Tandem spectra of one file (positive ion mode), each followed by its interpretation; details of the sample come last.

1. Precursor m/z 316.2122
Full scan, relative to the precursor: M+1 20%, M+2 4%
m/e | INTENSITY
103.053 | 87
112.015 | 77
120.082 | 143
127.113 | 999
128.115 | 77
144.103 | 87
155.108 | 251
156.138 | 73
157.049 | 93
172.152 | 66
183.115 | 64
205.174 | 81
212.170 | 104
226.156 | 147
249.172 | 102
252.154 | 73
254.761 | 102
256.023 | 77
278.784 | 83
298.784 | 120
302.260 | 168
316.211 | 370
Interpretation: Ion formula probably C16H30NO5+. A better scan would help confirm this. Estimated probability 0.76. It comes off at 3.1 min. CE 15.
Peak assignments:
- m/z 316.211 C16H30NO5+ (precursor)
- m/z 157.049 C7H9O4+
- m/z 156.138 C9H18NO+
- m/z 155.108 C9H15O2+
- m/z 127.113 C8H15O+
- m/z 120.082 C8H10N+
- m/z 103.053 C8H7+

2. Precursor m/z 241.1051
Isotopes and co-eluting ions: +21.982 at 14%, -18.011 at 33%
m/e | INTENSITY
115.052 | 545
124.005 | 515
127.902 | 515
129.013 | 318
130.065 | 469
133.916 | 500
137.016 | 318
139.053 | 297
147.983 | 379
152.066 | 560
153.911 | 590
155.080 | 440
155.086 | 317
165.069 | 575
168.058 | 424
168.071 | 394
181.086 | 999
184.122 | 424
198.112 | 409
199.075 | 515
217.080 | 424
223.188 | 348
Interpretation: Fragments with one fitting formula: 155.086 C12H11+. Formula: undetermined. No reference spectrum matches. It comes off at 3.2 min. CE 15.

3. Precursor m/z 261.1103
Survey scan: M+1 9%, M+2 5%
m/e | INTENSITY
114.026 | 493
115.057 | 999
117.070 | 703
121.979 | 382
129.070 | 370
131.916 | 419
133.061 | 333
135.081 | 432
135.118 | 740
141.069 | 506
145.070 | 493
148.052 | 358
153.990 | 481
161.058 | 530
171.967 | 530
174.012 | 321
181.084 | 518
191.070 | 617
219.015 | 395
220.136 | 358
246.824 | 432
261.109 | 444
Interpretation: Precursor loses C5H8O4 to 129.070. Fragments with one fitting formula: 135.118 C10H15+, 129.070 C10H9+, 117.070 C9H9+. Formula: undetermined. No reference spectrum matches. It comes off at 3.3 min. CE 15.

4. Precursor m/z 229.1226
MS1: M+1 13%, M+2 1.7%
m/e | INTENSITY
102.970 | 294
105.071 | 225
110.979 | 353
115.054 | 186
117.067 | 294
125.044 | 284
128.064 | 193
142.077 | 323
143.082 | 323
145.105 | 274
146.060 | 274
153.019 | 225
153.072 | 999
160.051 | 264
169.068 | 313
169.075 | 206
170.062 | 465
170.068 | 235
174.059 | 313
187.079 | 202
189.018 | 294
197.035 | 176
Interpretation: Ion formula probably C15H17O2+. This ion alone may not settle the call. Much of the strong signal is not assigned to this ion. It comes off at 3.4 min. CE 15.

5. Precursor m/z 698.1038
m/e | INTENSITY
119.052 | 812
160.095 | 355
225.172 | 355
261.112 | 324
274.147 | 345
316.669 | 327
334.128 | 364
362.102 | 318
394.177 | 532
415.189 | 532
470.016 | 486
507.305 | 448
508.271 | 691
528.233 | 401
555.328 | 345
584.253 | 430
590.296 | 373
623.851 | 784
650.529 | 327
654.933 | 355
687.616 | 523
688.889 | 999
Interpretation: Formula: undetermined. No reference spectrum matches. The spectrum may be mixed. It comes off at 3.5 min. CE 15.

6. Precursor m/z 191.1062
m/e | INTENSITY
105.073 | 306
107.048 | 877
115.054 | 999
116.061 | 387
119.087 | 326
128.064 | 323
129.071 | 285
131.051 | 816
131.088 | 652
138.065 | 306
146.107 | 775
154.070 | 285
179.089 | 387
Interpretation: Ion formula probably C12H15O2+. The spectrum may be mixed. It comes off at 3.8 min. CE 15.

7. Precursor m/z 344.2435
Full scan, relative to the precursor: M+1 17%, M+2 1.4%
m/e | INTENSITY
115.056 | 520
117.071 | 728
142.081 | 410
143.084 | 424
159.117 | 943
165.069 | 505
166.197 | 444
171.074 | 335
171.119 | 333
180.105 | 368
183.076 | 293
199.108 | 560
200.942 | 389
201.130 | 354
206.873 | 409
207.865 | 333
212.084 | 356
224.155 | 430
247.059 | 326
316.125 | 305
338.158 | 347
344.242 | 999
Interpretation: Fragments with one fitting formula: 159.117 C12H15+. Formula: undetermined. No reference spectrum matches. It comes off at 3.8 min. CE 15.

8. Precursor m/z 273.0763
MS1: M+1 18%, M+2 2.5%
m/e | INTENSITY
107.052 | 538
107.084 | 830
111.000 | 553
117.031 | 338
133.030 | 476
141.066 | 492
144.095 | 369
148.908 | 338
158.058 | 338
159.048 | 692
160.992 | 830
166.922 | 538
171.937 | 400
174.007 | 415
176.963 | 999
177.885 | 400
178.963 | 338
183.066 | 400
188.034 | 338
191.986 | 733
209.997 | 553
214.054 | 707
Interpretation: The ion is C15H13O5+. A better scan would help confirm this. Much of the strong signal is not assigned to this ion. It comes off at 4.0 min. CE 15.

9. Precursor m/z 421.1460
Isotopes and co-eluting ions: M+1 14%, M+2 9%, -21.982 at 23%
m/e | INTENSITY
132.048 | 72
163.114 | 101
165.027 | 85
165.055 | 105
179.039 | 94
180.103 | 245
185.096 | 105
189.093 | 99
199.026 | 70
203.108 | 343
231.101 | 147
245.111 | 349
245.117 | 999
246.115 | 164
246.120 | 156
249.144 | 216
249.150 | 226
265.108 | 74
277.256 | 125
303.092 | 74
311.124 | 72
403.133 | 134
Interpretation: Ion C19H26NaO9+, likely [M+Na]+ of C19H26O9; structure open. A better scan would help confirm this. Estimated probability 0.75. It comes off at 4.1 min. CE 15.
Peak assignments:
- m/z 403.133 C19H24NaO8+
- m/z 311.124 C17H20NaO4+
- m/z 265.108 C14H17O5+
- m/z 249.150 C15H21O3+
- m/z 249.144 C13H22NaO3+
- m/z 203.108 C13H15O2+
- m/z 199.026 C8H7O6+
- m/z 189.093 C12H13O2+
- m/z 185.096 C13H13O+
- m/z 165.055 C9H9O3+

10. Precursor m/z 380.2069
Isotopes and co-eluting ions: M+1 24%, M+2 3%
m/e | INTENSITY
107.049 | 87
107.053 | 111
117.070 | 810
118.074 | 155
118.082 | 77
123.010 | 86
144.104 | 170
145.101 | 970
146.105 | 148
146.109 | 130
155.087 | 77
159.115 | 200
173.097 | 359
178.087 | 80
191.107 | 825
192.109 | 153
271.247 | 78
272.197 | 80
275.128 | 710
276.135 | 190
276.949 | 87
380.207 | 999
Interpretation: Ion formula probably C20H30NO6+. Estimated probability 0.79. It comes off at 4.1 min. CE 15.
Peak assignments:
- m/z 380.207 C20H30NO6+ (precursor)
- m/z 275.128 C16H19O4+
- m/z 191.107 C12H15O2+
- m/z 178.087 C10H12NO2+
- m/z 173.097 C12H13O+
- m/z 155.087 C12H11+
- m/z 145.101 C11H13+
- m/z 117.070 C9H9+
- m/z 107.049 C7H7O+

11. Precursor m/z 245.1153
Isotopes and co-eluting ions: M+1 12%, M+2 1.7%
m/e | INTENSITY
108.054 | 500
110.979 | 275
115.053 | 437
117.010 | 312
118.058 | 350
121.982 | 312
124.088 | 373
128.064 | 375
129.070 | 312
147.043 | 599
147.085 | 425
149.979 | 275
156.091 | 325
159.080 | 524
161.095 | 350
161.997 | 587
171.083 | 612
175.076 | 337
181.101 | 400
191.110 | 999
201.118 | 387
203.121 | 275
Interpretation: Ion formula probably C13H18NaO3+. This ion alone may not settle the call. Much of the strong signal is not assigned to this ion. It comes off at 4.1 min. CE 15.

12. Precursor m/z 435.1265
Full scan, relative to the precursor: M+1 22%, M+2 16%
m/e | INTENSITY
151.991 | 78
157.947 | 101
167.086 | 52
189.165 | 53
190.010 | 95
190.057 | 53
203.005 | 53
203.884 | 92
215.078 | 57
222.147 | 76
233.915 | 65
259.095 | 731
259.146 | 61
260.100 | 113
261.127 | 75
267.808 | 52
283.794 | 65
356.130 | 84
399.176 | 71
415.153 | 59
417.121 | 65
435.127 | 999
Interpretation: Ion C19H24NaO10+, likely [M+Na]+ of C19H24O10; structure open. A better scan would help confirm this. Estimated probability 0.71. It comes off at 4.2 min. CE 15.
Peak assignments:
- m/z 435.127 C19H24NaO10+ (precursor)
- m/z 261.127 C17H18NaO+
- m/z 259.095 C13H16NaO4+
- m/z 215.078 C6H15O8+
- m/z 203.005 C3H7O10+
- m/z 189.165 C14H21+
- m/z 167.086 C13H11+

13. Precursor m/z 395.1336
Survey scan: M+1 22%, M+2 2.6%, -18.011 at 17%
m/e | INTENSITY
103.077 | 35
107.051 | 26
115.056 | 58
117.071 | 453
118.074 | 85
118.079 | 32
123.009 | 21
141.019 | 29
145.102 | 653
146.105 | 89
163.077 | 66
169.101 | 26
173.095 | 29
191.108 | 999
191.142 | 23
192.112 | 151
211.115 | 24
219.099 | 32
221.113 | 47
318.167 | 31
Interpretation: Ion formula probably C19H23O9+. Estimated probability 0.76. It comes off at 4.3 min. CE 15.
Peak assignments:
- m/z 191.108 C12H15O2+
- m/z 145.102 C11H13+
- m/z 117.071 C9H9+

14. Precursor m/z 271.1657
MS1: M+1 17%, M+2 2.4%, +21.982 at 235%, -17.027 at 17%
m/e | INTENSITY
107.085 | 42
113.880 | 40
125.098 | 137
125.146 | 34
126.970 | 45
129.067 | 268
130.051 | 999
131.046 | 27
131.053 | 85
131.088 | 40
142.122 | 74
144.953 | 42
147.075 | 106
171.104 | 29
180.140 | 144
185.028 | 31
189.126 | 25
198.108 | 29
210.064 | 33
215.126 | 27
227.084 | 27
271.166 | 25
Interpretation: Ion C13H23N2O4+, likely [M+H]+ of C13H22N2O4; structure open. Likely class: Carboxylic acids and derivatives. A better scan would help confirm this. Estimated probability 0.80. It comes off at 4.4 min. CE 15.
Peak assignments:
- m/z 271.166 C13H23N2O4+ (precursor)
- m/z 147.075 C5H11N2O3+
- m/z 142.122 C8H16NO+
- m/z 130.051 C5H8NO3+
- m/z 129.067 C5H9N2O2+
- m/z 107.085 C8H11+

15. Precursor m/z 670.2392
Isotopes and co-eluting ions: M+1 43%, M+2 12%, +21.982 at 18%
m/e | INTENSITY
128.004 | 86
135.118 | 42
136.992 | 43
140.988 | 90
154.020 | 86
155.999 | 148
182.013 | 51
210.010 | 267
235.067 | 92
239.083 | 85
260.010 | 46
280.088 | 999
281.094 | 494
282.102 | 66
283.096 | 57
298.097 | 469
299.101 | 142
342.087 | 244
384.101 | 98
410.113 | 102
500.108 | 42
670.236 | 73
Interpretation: Candidate ion formulas, none certain: C27H46NO14P2+, score 0.39. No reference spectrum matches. It comes off at 4.5 min. CE 15.

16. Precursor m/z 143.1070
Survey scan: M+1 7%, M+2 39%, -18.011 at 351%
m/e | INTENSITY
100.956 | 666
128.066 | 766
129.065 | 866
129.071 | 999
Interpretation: Ion formula probably C8H15O2+. Much of the strong signal is not assigned to this ion. It comes off at 4.7 min. CE 15.

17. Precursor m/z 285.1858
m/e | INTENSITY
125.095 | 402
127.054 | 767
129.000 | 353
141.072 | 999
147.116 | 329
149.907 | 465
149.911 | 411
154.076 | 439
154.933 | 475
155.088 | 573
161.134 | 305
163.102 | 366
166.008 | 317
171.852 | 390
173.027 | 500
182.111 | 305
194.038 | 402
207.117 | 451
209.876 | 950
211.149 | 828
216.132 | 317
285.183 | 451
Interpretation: The ion is C19H25O2+. A better scan would help confirm this. Much of the strong signal is not assigned to this ion. It comes off at 4.8 min. CE 15.

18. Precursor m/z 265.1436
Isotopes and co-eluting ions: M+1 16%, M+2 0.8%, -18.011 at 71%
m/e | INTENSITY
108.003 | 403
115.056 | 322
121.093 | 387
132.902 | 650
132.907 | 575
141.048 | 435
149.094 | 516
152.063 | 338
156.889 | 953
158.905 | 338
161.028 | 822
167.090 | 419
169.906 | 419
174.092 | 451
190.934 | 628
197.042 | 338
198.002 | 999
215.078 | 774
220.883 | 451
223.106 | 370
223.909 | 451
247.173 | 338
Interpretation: Ion formula probably C15H21O4+. A better scan would help confirm this. Much of the strong signal is not assigned to this ion. It comes off at 4.9 min. CE 15.

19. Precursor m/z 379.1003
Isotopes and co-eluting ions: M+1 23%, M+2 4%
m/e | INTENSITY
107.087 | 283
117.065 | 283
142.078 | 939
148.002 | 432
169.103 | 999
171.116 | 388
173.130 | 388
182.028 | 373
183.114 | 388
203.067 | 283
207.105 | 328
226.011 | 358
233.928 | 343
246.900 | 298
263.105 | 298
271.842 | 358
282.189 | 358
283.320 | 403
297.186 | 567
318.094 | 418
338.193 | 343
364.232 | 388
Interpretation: Precursor loses C6H8O6 to 203.067. Fragments with one fitting formula: 117.065 C4H9N2O2+. Formula: undetermined. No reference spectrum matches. It comes off at 5.0 min. CE 15.

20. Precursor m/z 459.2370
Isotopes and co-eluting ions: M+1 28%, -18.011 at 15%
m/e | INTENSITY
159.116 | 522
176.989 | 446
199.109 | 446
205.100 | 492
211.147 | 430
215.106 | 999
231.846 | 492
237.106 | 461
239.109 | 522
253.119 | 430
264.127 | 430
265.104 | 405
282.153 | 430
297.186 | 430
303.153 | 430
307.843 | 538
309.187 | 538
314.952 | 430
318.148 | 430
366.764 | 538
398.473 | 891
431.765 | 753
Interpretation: Ion formula probably C26H35O7+. Much of the strong signal is not assigned to this ion. It comes off at 5.2 min. CE 15.

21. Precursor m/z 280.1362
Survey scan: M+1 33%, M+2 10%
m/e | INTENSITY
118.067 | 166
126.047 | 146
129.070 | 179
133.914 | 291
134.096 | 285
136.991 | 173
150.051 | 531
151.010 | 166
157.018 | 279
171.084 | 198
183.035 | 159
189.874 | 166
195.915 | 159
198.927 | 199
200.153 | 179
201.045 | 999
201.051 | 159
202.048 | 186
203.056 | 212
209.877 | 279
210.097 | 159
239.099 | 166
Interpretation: The ion is C15H22NO2S+. A better scan would help confirm this. Much of the strong signal is not assigned to this ion. It comes off at 5.4 min. CE 15.

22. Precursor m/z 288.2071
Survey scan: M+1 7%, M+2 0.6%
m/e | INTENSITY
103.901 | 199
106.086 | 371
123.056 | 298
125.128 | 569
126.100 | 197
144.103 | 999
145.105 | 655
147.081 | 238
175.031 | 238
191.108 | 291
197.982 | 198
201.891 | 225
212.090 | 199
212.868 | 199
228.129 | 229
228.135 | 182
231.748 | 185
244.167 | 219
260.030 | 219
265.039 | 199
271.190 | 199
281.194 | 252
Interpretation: Formula: undetermined. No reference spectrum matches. It comes off at 5.5 min. CE 15.

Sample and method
MS platform: Waters SYNAPT G2-S
